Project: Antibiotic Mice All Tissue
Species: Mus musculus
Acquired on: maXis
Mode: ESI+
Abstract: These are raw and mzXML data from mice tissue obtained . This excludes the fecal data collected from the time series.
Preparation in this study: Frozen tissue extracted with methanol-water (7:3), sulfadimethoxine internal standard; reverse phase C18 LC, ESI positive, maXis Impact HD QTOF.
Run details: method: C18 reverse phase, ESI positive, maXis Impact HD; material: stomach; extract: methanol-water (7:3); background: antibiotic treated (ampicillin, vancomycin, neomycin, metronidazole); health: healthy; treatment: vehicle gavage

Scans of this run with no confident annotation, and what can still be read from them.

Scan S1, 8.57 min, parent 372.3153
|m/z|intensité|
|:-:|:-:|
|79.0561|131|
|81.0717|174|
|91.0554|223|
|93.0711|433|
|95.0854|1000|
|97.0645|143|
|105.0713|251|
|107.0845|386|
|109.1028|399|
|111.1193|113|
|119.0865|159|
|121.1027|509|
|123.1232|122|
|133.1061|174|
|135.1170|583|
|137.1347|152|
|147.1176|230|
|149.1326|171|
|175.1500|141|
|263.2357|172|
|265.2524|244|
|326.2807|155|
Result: Low-mass fragments fit 121.1027 C9H13+, 109.1028 C8H13+, 93.0711 C7H9+.

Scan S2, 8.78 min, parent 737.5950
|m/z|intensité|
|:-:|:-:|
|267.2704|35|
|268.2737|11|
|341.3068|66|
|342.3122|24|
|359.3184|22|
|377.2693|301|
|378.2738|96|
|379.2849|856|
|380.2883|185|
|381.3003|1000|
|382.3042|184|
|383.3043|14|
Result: Ranked ion formulas (unconfirmed): C44H81O8+ (score 0.25, explains 97%).

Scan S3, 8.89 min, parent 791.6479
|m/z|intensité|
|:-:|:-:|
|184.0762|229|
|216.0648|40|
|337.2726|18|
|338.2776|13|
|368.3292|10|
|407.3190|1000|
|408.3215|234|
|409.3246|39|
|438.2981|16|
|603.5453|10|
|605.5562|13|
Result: Best ion formula, uncertain: C46H88NaO8+.
Peak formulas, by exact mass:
  407.3190 C25H43O4+

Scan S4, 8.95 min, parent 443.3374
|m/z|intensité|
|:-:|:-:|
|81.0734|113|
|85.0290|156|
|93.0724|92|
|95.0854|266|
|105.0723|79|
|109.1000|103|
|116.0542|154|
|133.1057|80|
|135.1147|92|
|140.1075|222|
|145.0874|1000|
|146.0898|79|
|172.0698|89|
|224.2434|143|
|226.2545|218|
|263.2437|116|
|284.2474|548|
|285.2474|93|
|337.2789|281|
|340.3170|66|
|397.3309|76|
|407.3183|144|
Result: Precursor loses 2 H2O to 407.3183. Low-mass fragments fit 172.0698 C6H10N3O3+, 85.0290 C4H5O2+.

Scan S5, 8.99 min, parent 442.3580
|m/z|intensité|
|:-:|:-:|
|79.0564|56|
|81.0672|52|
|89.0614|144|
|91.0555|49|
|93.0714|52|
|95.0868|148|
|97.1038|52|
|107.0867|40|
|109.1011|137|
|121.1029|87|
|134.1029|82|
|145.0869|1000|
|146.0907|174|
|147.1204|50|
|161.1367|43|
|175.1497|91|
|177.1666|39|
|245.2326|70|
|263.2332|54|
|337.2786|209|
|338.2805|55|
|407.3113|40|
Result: Low-mass fragments fit 121.1029 C9H13+, 95.0868 C7H11+, 93.0714 C7H9+, 89.0614 C4H9O2+.

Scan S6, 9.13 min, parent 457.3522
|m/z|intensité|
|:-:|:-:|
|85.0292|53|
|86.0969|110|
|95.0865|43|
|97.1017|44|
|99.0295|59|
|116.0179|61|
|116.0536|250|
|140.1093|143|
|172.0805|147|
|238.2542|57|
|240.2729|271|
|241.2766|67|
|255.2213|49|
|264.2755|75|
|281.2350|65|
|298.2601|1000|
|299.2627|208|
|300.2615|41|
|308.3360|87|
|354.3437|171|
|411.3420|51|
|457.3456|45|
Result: Low-mass fragments fit 86.0969 C5H12N+, 85.0292 C4H5O2+.

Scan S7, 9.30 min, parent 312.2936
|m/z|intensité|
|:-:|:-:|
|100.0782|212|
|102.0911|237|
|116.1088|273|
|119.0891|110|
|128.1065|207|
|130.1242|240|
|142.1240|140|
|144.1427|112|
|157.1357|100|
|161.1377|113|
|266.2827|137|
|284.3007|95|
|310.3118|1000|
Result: Low-mass fragments fit 142.1240 C8H16NO+, 130.1242 C7H16NO+.

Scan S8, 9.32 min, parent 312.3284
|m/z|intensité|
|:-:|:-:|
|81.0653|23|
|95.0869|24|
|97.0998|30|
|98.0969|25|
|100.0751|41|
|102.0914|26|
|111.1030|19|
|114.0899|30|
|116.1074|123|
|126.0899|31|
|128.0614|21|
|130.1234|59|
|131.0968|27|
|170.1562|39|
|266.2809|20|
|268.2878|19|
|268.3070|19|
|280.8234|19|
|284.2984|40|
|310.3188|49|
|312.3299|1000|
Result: Precursor loses C2H4 to 284.2984. Low-mass fragments fit 98.0969 C6H12N+, 97.0998 C7H13+, 95.0869 C7H11+.

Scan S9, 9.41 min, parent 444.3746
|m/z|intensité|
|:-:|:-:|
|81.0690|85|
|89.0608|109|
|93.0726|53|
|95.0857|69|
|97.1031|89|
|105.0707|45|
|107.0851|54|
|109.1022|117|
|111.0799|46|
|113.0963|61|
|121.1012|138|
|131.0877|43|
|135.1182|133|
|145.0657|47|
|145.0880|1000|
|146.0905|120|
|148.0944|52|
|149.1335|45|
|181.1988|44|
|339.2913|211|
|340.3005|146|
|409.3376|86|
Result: Low-mass fragments fit 135.1182 C10H15+, 109.1022 C8H13+, 89.0608 C4H9O2+.

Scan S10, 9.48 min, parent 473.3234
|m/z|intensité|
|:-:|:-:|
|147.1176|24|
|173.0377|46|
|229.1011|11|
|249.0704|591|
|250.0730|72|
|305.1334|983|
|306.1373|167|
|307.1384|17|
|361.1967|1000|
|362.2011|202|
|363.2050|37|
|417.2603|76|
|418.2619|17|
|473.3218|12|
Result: Best ion formula, uncertain: C29H46O3P+. A better scan would help confirm this.

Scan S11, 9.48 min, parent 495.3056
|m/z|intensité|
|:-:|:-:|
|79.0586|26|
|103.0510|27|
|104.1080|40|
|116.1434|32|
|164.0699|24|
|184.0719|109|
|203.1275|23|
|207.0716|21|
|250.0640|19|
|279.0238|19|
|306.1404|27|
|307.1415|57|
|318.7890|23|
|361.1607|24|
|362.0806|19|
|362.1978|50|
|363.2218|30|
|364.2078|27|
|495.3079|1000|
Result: Low-mass fragments fit 116.1434 C7H18N+, 104.1080 C5H14NO+. Possible markers: 104.1080 (choline).

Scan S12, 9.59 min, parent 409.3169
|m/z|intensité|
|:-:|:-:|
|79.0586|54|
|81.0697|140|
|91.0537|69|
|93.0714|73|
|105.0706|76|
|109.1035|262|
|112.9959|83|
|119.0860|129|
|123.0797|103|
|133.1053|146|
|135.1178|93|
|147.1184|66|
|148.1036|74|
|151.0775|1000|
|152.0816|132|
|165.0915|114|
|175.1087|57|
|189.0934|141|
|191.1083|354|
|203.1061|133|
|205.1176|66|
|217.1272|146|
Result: Low-mass fragments fit 135.1178 C10H15+, 119.0860 C9H11+, 93.0714 C7H9+.

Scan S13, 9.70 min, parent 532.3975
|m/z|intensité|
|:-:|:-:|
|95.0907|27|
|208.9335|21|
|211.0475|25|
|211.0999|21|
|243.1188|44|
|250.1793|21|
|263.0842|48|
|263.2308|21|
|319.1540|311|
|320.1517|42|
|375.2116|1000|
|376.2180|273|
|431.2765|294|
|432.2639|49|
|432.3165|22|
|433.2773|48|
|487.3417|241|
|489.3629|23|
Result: Ion formula C32H55NO3P+; adduct and structure open. Class: Benzene and substituted derivatives. A better scan would help confirm this.
Peak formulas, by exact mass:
  432.2639 C25H39NO3P+
  375.2116 C22H32O3P+
  243.1188 C19H15+

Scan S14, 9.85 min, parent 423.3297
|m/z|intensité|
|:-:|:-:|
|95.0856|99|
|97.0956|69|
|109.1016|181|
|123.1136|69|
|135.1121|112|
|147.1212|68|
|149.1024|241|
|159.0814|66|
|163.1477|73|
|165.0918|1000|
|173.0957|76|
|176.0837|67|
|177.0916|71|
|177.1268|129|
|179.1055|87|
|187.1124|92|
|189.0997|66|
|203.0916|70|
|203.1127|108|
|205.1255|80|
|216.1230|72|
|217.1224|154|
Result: Low-mass fragments fit 109.1016 C8H13+.

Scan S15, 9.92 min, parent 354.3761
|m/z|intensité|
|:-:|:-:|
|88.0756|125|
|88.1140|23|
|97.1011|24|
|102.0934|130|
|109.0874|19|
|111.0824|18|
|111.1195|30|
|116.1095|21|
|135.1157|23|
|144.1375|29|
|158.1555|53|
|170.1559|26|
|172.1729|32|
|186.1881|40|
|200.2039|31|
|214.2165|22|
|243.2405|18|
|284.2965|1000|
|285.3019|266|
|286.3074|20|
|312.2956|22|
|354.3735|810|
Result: Likely formula C23H47NO ([M+H]+, ion C23H48NO+). Class: Fatty Acyls.
Structure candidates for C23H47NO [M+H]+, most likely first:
  amylamine-C18:0, CCCCCCCCCCCCCCCCCC(=O)NCCCCC, p=0.30
  N-(3-methylbutyl)octadecanamide, CCCCCCCCCCCCCCCCCC(=O)NCCC(C)C, p=0.14
  CCCCCNC(=O)CCCCCCCCCCCCCCC(C)C (in silico), p=0.05
  CCCCCCCCCCCCCCCCCC(=O)NCC(C)CC (in silico), p=0.04
  other, p=0.47
Peak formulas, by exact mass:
  354.3735 C23H48NO+ (precursor)
  284.2965 C18H38NO+
  158.1555 C9H20NO+
  88.0756 C4H10NO+
